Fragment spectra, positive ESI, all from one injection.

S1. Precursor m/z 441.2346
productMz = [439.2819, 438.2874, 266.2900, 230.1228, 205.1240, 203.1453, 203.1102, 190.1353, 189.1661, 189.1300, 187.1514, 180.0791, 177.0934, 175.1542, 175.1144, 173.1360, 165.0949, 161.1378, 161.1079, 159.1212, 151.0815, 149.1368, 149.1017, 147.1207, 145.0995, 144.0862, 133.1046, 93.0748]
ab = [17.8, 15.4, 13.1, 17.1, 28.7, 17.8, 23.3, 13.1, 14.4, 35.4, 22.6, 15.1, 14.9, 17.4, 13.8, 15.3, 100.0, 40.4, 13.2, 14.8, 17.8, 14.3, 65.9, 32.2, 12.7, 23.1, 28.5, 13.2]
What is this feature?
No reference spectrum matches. Candidate ion formulas, none certain: C24H33N4O2S+, score 0.11. It comes off at 7.0 min.

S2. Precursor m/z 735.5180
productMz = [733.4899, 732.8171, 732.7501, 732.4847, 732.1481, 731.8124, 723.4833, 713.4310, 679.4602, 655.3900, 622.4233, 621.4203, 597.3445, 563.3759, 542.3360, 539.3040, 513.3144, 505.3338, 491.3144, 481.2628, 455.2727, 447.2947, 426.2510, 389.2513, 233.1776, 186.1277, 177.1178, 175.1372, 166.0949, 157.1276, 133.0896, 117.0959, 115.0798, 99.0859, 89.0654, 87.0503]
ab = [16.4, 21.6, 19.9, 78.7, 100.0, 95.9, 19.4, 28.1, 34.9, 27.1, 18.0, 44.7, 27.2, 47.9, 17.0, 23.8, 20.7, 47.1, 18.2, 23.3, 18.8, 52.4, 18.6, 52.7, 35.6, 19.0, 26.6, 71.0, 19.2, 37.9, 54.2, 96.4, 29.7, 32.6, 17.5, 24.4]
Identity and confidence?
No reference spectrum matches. No confident formula. Precursor loses C4H8 to 679.4602. It comes off at 9.7 min.

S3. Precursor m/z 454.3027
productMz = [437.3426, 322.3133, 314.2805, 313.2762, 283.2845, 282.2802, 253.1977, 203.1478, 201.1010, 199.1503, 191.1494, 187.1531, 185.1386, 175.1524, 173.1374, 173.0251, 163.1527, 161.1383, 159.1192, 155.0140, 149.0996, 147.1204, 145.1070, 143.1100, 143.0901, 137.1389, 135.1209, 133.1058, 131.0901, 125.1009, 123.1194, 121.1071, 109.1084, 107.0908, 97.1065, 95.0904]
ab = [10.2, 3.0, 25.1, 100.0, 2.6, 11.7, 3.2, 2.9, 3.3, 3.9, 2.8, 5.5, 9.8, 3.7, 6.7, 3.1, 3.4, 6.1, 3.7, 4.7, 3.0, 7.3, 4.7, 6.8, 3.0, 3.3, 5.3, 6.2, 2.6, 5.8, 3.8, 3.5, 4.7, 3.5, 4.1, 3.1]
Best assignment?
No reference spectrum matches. Candidate ion formulas, none certain: C25H44NO4S+, score 0.12. It comes off at 6.7 min.

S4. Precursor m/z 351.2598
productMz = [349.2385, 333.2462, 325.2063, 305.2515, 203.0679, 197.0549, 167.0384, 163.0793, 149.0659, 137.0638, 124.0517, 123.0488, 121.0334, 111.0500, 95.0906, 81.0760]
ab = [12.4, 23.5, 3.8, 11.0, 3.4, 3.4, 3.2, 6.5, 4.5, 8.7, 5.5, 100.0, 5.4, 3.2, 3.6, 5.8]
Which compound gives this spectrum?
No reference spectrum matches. Candidate ion formulas, none certain: C18H39O4S+, score 0.09. It comes off at 6.7 min.

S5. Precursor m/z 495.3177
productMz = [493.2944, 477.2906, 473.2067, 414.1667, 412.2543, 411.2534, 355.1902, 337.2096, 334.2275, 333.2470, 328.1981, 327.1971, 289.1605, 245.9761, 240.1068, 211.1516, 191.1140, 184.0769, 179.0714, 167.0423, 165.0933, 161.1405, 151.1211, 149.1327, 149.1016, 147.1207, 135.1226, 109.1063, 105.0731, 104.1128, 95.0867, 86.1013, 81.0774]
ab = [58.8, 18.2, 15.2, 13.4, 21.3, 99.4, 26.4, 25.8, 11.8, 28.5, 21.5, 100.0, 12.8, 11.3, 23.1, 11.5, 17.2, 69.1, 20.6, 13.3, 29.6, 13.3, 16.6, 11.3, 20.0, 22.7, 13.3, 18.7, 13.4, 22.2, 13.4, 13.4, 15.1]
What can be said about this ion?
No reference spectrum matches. No confident formula. Small ions: 161.1405 C6H17N4O+, 95.0867 C7H11+. It comes off at 6.5 min.

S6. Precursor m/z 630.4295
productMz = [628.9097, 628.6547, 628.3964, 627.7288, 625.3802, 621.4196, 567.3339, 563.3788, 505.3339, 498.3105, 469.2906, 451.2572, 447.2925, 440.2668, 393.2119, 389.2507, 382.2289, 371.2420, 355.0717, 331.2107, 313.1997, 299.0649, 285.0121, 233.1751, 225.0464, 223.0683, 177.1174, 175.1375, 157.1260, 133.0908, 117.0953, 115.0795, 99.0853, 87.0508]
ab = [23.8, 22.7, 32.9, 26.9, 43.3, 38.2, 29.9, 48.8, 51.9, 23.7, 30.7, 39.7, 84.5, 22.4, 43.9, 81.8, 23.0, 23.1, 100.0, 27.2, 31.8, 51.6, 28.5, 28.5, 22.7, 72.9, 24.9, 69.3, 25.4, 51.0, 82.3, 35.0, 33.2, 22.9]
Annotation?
Reads as siloxane background ion. A better scan would help confirm this. It comes off at 9.0 min.

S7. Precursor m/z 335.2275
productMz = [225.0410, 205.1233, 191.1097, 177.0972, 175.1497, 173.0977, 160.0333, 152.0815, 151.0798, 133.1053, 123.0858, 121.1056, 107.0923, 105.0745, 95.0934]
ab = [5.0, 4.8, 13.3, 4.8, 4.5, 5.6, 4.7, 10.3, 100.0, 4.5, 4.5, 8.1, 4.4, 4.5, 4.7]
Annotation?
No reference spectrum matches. Candidate ion formulas, none certain: C17H35O4S+, score 0.14. It comes off at 6.1 min.

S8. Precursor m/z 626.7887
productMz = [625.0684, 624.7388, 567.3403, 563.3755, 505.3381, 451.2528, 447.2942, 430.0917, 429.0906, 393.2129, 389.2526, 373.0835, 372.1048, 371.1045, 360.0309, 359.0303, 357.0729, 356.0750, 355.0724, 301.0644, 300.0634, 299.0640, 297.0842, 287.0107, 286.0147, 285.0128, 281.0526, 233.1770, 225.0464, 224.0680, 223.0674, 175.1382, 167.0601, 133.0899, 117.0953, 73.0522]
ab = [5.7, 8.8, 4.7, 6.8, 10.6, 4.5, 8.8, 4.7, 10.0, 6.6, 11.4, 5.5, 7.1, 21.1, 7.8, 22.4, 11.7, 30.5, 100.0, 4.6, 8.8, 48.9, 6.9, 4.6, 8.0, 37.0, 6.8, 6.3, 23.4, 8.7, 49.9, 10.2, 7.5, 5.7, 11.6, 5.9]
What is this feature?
Reads as siloxane background ion. It comes off at 9.1 min.

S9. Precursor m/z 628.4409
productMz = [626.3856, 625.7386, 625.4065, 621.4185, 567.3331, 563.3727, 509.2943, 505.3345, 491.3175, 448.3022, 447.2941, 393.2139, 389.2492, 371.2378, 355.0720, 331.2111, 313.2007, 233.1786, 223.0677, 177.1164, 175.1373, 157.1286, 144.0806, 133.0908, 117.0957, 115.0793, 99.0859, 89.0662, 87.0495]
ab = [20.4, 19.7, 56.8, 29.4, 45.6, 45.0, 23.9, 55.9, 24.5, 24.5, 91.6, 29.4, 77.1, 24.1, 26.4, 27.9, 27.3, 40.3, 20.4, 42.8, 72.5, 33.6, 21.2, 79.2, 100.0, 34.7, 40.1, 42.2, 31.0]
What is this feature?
Reads as siloxane background ion. A better scan would help confirm this. It comes off at 9.0 min.

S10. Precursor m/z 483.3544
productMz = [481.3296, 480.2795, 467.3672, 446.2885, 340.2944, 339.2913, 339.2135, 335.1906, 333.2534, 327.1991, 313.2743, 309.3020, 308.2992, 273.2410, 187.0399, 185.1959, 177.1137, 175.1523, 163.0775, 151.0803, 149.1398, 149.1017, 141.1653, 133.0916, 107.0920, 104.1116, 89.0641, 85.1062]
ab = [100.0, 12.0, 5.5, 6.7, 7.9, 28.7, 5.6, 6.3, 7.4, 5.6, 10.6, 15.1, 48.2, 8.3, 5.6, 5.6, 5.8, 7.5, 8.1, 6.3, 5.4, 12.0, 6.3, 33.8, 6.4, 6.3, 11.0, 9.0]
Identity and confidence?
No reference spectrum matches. No confident formula. Small ions: 149.1398 C5H17N4O+, 141.1653 C10H21+. It comes off at 6.8 min.

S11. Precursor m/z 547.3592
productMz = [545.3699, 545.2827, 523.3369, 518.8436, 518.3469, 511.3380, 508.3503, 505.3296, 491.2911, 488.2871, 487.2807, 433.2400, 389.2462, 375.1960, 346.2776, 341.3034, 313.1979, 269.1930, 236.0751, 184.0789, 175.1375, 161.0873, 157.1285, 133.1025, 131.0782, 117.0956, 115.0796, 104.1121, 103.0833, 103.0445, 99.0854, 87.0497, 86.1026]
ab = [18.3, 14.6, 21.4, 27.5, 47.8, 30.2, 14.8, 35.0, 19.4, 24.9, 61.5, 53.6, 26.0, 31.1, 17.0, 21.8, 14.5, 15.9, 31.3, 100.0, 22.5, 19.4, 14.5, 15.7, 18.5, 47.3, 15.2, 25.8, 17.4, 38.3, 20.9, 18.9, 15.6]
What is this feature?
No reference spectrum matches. No confident formula. Precursor loses 2 H2O to 511.3380, C3H9N to 488.2871. Small ions: 133.1025 C10H13+. It comes off at 7.4 min.

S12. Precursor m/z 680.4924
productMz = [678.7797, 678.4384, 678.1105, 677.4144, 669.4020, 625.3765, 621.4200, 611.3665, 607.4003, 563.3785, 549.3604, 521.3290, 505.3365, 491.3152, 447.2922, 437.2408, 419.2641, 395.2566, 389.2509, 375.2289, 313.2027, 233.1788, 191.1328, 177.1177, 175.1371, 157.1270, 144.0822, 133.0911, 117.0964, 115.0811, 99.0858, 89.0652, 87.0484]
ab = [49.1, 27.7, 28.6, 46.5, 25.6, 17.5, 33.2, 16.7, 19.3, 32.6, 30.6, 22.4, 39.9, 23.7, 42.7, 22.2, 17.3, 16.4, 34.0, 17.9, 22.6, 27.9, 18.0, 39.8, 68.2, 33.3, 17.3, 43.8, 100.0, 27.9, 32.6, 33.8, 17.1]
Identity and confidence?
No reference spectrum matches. No confident formula. Precursor loses C3H9N to 621.4200. Small ions: 144.0822 C10H10N+. It comes off at 9.4 min.

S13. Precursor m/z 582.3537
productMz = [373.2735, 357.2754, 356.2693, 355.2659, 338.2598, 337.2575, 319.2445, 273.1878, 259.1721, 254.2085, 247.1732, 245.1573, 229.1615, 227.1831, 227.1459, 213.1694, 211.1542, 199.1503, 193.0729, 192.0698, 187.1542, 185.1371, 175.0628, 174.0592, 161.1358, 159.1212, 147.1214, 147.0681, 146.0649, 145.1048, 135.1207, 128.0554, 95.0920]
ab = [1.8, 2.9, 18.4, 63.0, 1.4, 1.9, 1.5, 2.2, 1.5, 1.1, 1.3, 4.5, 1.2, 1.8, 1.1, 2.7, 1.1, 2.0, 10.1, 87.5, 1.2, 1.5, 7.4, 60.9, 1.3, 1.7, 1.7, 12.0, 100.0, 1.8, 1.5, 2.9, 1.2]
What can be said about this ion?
Tentative composition C30H50N3O6S+. The selected precursor is its M+2 isotope peak. It comes off at 6.3 min.

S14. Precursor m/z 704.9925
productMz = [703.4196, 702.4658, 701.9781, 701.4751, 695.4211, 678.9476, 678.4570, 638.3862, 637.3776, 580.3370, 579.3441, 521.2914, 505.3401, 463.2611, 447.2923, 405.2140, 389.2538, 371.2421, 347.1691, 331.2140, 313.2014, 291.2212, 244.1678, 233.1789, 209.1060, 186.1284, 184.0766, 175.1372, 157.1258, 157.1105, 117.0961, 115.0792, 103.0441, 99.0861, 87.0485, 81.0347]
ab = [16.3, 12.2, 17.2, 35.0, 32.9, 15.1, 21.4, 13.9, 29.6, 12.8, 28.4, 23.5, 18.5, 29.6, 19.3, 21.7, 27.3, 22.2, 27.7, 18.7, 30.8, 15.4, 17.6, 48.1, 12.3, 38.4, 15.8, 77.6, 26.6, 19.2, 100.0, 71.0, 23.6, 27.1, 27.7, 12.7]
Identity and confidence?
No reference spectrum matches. Candidate ion formulas, none certain: C19H22BrF3KN4O14+, score 0.50. It comes off at 8.2 min.

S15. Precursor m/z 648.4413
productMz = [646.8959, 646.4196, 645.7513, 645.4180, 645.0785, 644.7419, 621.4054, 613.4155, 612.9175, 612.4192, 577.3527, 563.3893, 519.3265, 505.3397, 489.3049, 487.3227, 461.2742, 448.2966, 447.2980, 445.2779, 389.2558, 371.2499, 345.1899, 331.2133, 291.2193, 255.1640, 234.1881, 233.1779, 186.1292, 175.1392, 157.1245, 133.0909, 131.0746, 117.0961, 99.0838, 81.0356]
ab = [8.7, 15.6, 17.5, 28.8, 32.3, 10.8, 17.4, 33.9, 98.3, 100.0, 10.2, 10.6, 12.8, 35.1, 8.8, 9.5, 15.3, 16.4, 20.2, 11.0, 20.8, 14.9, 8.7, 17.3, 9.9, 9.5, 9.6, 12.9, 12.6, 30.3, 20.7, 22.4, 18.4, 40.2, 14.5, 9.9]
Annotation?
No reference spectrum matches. No confident formula. Precursor loses 2 H2O to 612.4192. Small ions: 157.1245 C9H17O2+. It comes off at 8.7 min.

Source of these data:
Organism or sample type: Mus musculus
Acquired on: impact
Study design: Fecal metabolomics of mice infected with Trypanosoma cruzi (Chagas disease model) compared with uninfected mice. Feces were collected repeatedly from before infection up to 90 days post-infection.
Run details: infection phase: post; extract: 50% methanol; time: day 64 post-infection; treatment: uninfected control; method: LC-MS C18 positive ESI, maXis Impact; material: feces; health: healthy; latitude and longitude as deposited: 32.84 N, 117.26 W
Accession: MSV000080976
